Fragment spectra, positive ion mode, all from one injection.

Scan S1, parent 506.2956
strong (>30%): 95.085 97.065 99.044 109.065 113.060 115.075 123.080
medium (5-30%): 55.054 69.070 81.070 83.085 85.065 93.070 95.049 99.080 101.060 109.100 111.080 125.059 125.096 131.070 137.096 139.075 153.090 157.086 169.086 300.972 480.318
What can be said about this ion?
Ion formula probably C24H44NO10+. This spectrum alone may not be enough to confirm it. Confidence 0.62. It comes off at 0.7 min. Collision energy 32.
Assigned peaks: 55.054 C4H7+; 69.070 C5H9+; 81.070 C6H9+; 83.085 C6H11+; 85.065 C5H9O+; 93.070 C7H9+; 95.049 C6H7O+; 95.085 C7H11+; 97.065 C6H9O+; 99.044 C5H7O2+; 99.080 C6H11O+; 101.060 C5H9O2+; 109.065 C7H9O+; 109.100 C8H13+; 111.080 C7H11O+; 113.060 C6H9O2+; 115.075 C6H11O2+; 125.059 C7H9O2+; 125.096 C8H13O+; 131.070 C6H11O3+; 137.096 C9H13O+; 139.075 C8H11O2+; 153.090 C9H13O2+; 157.086 C8H13O3+; 169.086 C9H13O3+

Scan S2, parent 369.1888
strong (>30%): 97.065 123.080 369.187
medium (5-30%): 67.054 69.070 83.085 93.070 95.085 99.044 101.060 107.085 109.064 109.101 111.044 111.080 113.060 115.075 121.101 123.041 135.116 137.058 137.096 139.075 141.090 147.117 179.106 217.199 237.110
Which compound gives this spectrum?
Ion formula probably C17H30NaO7+. This spectrum alone may not be enough to confirm it. Confidence 0.54. The spectrum may be mixed. It comes off at 0.8 min. Collision energy 32.
Assigned peaks: 67.054 C5H7+; 69.070 C5H9+; 83.085 C6H11+; 93.070 C7H9+; 95.085 C7H11+; 97.065 C6H9O+; 99.044 C5H7O2+; 101.060 C5H9O2+; 107.085 C8H11+; 109.064 C7H9O+; 109.101 C8H13+; 111.044 C6H7O2+; 111.080 C7H11O+; 113.060 C6H9O2+; 115.075 C6H11O2+; 123.041 C5H8NaO2+; 135.116 C10H15+; 137.058 C6H10NaO2+; 137.096 C9H13O+; 139.075 C8H11O2+; 141.090 C8H13O2+; 147.117 C11H15+; 179.106 C11H15O2+; 237.110 C11H18NaO4+; 369.187 precursor

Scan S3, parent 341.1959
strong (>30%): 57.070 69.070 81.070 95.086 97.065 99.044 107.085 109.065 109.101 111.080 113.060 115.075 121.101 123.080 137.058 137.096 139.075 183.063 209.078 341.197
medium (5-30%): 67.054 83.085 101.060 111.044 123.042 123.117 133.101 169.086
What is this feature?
Ion formula probably C18H29O6+. This scan alone may not settle the call. Confidence 0.78. The spectrum may be mixed. It comes off at 0.8 min. Collision energy 32.
Assigned peaks: 57.070 C4H9+; 67.054 C5H7+; 69.070 C5H9+; 81.070 C6H9+; 83.085 C6H11+; 95.086 C7H11+; 97.065 C6H9O+; 99.044 C5H7O2+; 101.060 C5H9O2+; 107.085 C8H11+; 109.065 C7H9O+; 109.101 C8H13+; 111.044 C6H7O2+; 111.080 C7H11O+; 113.060 C6H9O2+; 115.075 C6H11O2+; 133.101 C10H13+; 137.096 C9H13O+; 139.075 C8H11O2+; 169.086 C9H13O3+; 341.197 precursor

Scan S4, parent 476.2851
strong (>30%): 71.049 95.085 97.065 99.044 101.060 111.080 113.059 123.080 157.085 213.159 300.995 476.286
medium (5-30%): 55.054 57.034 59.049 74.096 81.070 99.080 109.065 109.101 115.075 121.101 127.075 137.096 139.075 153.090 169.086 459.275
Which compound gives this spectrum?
Ion formula probably C23H42NO9+. Confidence 0.55. It comes off at 0.8 min. Collision energy 32.
Assigned peaks: 55.054 C4H7+; 57.034 C3H5O+; 59.049 C3H7O+; 71.049 C4H7O+; 81.070 C6H9+; 95.085 C7H11+; 97.065 C6H9O+; 99.044 C5H7O2+; 99.080 C6H11O+; 101.060 C5H9O2+; 109.065 C7H9O+; 109.101 C8H13+; 111.080 C7H11O+; 113.059 C6H9O2+; 115.075 C6H11O2+; 127.075 C7H11O2+; 137.096 C9H13O+; 139.075 C8H11O2+; 153.090 C9H13O2+; 157.085 C8H13O3+; 169.086 C9H13O3+; 476.286 precursor

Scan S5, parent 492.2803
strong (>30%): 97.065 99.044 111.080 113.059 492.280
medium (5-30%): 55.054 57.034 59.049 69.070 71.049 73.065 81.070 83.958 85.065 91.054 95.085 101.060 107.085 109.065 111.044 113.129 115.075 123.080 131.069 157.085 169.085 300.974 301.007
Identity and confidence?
Ion formula C23H42NO10+; adduct and structure open. This scan alone may not settle the call. Confidence 0.92. It comes off at 0.8 min. Collision energy 32.
Assigned peaks: 55.054 C4H7+; 57.034 C3H5O+; 59.049 C3H7O+; 69.070 C5H9+; 71.049 C4H7O+; 73.065 C4H9O+; 81.070 C6H9+; 85.065 C5H9O+; 91.054 C7H7+; 95.085 C7H11+; 97.065 C6H9O+; 99.044 C5H7O2+; 101.060 C5H9O2+; 107.085 C8H11+; 109.065 C7H9O+; 111.044 C6H7O2+; 111.080 C7H11O+; 113.059 C6H9O2+; 115.075 C6H11O2+; 131.069 C6H11O3+; 157.085 C8H13O3+; 169.085 C9H13O3+; 492.280 precursor

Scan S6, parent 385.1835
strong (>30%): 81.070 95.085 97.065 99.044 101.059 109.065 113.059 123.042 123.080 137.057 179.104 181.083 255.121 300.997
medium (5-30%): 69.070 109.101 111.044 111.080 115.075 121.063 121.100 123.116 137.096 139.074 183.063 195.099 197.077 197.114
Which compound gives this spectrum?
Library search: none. Candidate ion formulas, none certain: C17H30NaO8+, score 0.17. By mass alone: 109.101 C8H13+, 95.085 C7H11+, 81.070 C6H9+, 69.070 C5H9+. The spectrum may be mixed. It comes off at 0.8 min. Collision energy 32.

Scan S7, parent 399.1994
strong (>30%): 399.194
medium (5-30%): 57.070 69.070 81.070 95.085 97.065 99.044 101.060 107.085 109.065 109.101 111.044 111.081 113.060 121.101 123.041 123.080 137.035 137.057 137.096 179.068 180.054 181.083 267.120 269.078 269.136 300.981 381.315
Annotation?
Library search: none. No confident formula. By mass alone: 111.081 C7H11O+, 109.101 C8H13+, 107.085 C8H11+, 95.085 C7H11+, 81.070 C6H9+, 69.070 C5H9+, 57.070 C4H9+. The spectrum may be mixed. It comes off at 0.9 min. Collision energy 32.

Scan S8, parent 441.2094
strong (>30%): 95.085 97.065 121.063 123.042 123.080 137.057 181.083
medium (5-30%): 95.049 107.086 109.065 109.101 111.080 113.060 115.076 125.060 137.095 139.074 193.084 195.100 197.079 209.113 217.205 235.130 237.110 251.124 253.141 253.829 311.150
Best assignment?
Ion C20H34NaO9+, likely [M+Na]+ of C20H34O9; structure open. This ion alone may not settle the call. Confidence 0.73. The spectrum may be mixed. It comes off at 0.9 min. Collision energy 32.
Assigned peaks: 95.049 C6H7O+; 95.085 C7H11+; 97.065 C6H9O+; 107.086 C8H11+; 109.065 C7H9O+; 109.101 C8H13+; 111.080 C7H11O+; 113.060 C6H9O2+; 115.076 C6H11O2+; 121.063 C6H10NaO+; 123.042 C5H8NaO2+; 125.060 C7H9O2+; 137.057 C6H10NaO2+; 137.095 C9H13O+; 139.074 C8H11O2+; 181.083 C8H14NaO3+; 195.100 C11H15O3+; 197.079 C8H14NaO4+; 209.113 C10H18NaO3+; 235.130 C12H20NaO3+; 237.110 C11H18NaO4+; 251.124 C12H20NaO4+; 253.141 C12H22NaO4+

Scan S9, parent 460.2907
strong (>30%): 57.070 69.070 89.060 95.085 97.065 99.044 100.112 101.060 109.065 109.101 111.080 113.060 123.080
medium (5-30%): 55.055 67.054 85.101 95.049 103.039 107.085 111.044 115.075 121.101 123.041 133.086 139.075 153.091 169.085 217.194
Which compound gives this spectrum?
Ion formula probably C23H42NO8+. Confidence 0.69. It comes off at 0.9 min. Collision energy 32.
Assigned peaks: 55.055 C4H7+; 57.070 C4H9+; 67.054 C5H7+; 69.070 C5H9+; 85.101 C6H13+; 89.060 C4H9O2+; 95.049 C6H7O+; 95.085 C7H11+; 97.065 C6H9O+; 99.044 C5H7O2+; 101.060 C5H9O2+; 103.039 C4H7O3+; 107.085 C8H11+; 109.065 C7H9O+; 109.101 C8H13+; 111.044 C6H7O2+; 111.080 C7H11O+; 113.060 C6H9O2+; 115.075 C6H11O2+; 133.086 C6H13O3+; 139.075 C8H11O2+; 153.091 C9H13O2+; 169.085 C9H13O3+; 217.194 C16H25+

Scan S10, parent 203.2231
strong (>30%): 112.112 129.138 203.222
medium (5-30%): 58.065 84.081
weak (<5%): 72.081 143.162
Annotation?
Ion C10H27N4+, likely [M+H]+ of C10H26N4; structure open. Confidence 1.00. It comes off at 1.0 min. Collision energy 32.
Assigned peaks: 58.065 C3H8N+; 84.081 C5H10N+; 129.138 C7H17N2+ (C3H10N2 lost); 203.222 precursor
Chance of each structure for C10H26N4 [M+H]+: Spermine, NCCCNCCCCNCCCN: 30%; not listed: 70%

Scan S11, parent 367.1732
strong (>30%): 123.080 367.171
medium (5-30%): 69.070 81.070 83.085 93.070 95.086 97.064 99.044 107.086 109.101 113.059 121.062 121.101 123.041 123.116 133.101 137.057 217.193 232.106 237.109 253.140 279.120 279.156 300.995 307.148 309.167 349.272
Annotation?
Ion formula probably C17H28NaO7+. This ion alone may not settle the call. Confidence 0.88. The spectrum may be mixed. It comes off at 1.0 min. Collision energy 32.
Assigned peaks: 69.070 C5H9+; 81.070 C6H9+; 83.085 C6H11+; 93.070 C7H9+; 95.086 C7H11+; 97.064 C6H9O+; 99.044 C5H7O2+; 107.086 C8H11+; 109.101 C8H13+; 113.059 C6H9O2+; 121.062 C6H10NaO+; 123.041 C5H8NaO2+; 133.101 C10H13+; 137.057 C6H10NaO2+; 232.106 C12H17NaO3+•; 237.109 C11H18NaO4+; 253.140 C12H22NaO4+; 279.156 C14H24NaO4+ (C3H4O3 lost); 367.171 precursor

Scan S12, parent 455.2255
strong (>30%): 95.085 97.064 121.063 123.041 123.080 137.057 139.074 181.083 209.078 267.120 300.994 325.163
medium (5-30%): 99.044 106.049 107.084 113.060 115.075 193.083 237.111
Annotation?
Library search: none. Candidate ion formulas, none certain: C21H36NaO9+, score 0.15. By mass alone: 106.049 C3H8NO3+, 95.085 C7H11+. The spectrum may be mixed. It comes off at 1.0 min. Collision energy 32.

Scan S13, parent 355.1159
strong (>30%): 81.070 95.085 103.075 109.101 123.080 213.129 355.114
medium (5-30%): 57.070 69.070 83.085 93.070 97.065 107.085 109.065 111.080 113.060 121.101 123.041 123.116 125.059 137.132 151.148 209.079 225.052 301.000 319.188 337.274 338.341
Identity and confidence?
Ion C15H24KO7+, likely [M+K]+ of C15H24O7; structure open. This ion alone may not settle the call. Confidence 0.87. The spectrum may be mixed. It comes off at 1.0 min. Collision energy 32.
Assigned peaks: 57.070 C4H9+; 69.070 C5H9+; 81.070 C6H9+; 83.085 C6H11+; 93.070 C7H9+; 95.085 C7H11+; 97.065 C6H9O+; 103.075 C5H11O2+; 107.085 C8H11+; 109.065 C7H9O+; 109.101 C8H13+; 111.080 C7H11O+; 113.060 C6H9O2+; 125.059 C7H9O2+; 137.132 C10H17+; 151.148 C11H19+; 225.052 C9H14KO4+; 355.114 precursor

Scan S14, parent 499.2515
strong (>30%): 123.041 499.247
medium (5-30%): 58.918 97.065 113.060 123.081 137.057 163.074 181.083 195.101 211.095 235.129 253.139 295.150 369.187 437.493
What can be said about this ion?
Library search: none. Candidate ion formulas, none certain: C23H40NaO10+, score 0.40. By mass alone: 113.060 C6H9O2+. The spectrum may be mixed. It comes off at 1.0 min. Collision energy 32.

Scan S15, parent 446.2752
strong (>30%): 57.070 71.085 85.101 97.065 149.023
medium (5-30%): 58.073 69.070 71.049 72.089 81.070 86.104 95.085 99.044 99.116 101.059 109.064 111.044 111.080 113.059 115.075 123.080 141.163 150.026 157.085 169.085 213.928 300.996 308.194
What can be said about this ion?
Ion formula probably C22H40NO8+. This spectrum alone may not be enough to confirm it. Confidence 0.55. The spectrum may be mixed. It comes off at 1.1 min. Collision energy 32.
Assigned peaks: 57.070 C4H9+; 69.070 C5H9+; 71.049 C4H7O+; 71.085 C5H11+; 81.070 C6H9+; 85.101 C6H13+; 95.085 C7H11+; 97.065 C6H9O+; 99.044 C5H7O2+; 99.116 C7H15+; 101.059 C5H9O2+; 109.064 C7H9O+; 111.044 C6H7O2+; 111.080 C7H11O+; 113.059 C6H9O2+; 115.075 C6H11O2+; 141.163 C10H21+; 149.023 C8H5O3+; 157.085 C8H13O3+; 169.085 C9H13O3+

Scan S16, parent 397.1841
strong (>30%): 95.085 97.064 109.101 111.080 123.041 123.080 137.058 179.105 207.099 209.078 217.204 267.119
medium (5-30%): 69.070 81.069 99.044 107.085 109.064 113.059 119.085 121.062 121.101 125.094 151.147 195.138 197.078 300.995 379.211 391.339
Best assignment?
Ion formula probably C18H30NaO8+. Confidence 0.53. The spectrum may be mixed. It comes off at 1.1 min. Collision energy 32.
Assigned peaks: 69.070 C5H9+; 81.069 C6H9+; 95.085 C7H11+; 97.064 C6H9O+; 99.044 C5H7O2+; 107.085 C8H11+; 109.064 C7H9O+; 109.101 C8H13+; 111.080 C7H11O+; 113.059 C6H9O2+; 119.085 C9H11+; 121.062 C6H10NaO+; 123.041 C5H8NaO2+; 125.094 C6H14NaO+; 137.058 C6H10NaO2+; 151.147 C11H19+; 195.138 C12H19O2+; 197.078 C8H14NaO4+; 207.099 C10H16NaO3+; 209.078 C9H14NaO4+; 267.119 C12H20NaO5+

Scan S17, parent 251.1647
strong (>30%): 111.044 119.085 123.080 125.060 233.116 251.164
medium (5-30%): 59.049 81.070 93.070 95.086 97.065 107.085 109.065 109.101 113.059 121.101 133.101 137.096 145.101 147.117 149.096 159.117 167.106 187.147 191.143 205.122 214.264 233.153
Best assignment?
Ion C15H23O3+, likely [M+H]+ of C15H22O3; structure open. Confidence 0.80. The spectrum may be mixed. It comes off at 1.2 min. Collision energy 32.
Assigned peaks: 59.049 C3H7O+; 81.070 C6H9+; 93.070 C7H9+; 95.086 C7H11+; 97.065 C6H9O+; 107.085 C8H11+; 109.065 C7H9O+; 109.101 C8H13+; 111.044 C6H7O2+; 113.059 C6H9O2+; 119.085 C9H11+; 125.060 C7H9O2+; 133.101 C10H13+; 137.096 C9H13O+; 145.101 C11H13+; 147.117 C11H15+; 149.096 C10H13O+; 159.117 C12H15+ (C3H8O3 lost); 167.106 C10H15O2+ (C5H8O lost); 187.147 C14H19+ (CH2O2 + H2O lost); 191.143 C13H19O+ (C2H4O2 lost); 205.122 C13H17O2+ (C2H6O lost); 233.153 C15H21O2+ (H2O lost); 251.164 precursor

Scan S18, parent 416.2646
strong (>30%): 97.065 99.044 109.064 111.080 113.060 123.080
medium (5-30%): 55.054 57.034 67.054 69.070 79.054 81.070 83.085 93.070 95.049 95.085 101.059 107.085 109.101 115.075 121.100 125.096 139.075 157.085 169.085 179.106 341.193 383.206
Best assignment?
Ion C21H38NO7+, likely [M+NH4]+ of C21H34O7; structure open. Confidence 0.80. The spectrum may be mixed. It comes off at 1.2 min. Collision energy 32.
Assigned peaks: 55.054 C4H7+; 57.034 C3H5O+; 67.054 C5H7+; 69.070 C5H9+; 79.054 C6H7+; 81.070 C6H9+; 83.085 C6H11+; 93.070 C7H9+; 95.049 C6H7O+; 95.085 C7H11+; 97.065 C6H9O+; 99.044 C5H7O2+; 101.059 C5H9O2+; 107.085 C8H11+; 109.064 C7H9O+; 109.101 C8H13+; 111.080 C7H11O+; 113.060 C6H9O2+; 115.075 C6H11O2+; 125.096 C8H13O+; 139.075 C8H11O2+; 157.085 C8H13O3+; 169.085 C9H13O3+; 179.106 C11H15O2+

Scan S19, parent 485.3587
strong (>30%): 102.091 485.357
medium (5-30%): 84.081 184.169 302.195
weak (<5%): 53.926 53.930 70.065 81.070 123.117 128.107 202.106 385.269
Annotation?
[M+H]+ of C26H48N2O6, probably CC1(C)CC(OC(=O)CCC(=O)OC2CC(C)(C)N(CCO)C(C)(C)C2)CC(C)(C)N1CCO. Confidence 0.71. It comes off at 1.3 min. Collision energy 32.
Assigned peaks: 81.070 C6H9+; 84.081 C5H10N+ tetrahydropyridinium (piperidine type); 102.091 C5H12NO+; 128.107 C7H14NO+; 184.169 C11H22NO+ (*C1CC(C)(C)N(CCO)C(C)(C)C1); 202.106 C9H16NO4+; 302.195 C15H28NO5+ (*OC(=O)CCC(=O)OC1CC(C)(C)N(CCO)C(C)(C)C1); 385.269 C20H37N2O5+; 485.357 precursor
Chance of each structure for C26H48N2O6 [M+H]+: CC1(C)CC(OC(=O)CCC(=O)OC2CC(C)(C)N(CCO)C(C)(C)C2)CC(C)(C)N1CCO: 71%; CCON1C(C)(C)CC(OC(=O)CCC(=O)OC2CC(C)(C)N(OCC)C(C)(C)C2)CC1(C)C: 4%; not listed: 25%

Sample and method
Organism or sample type: Mus musculus
MS platform: Thermo Q Exactive HF hybrid Orbitrap
Material: liver
Medium: standard chow diet
Title: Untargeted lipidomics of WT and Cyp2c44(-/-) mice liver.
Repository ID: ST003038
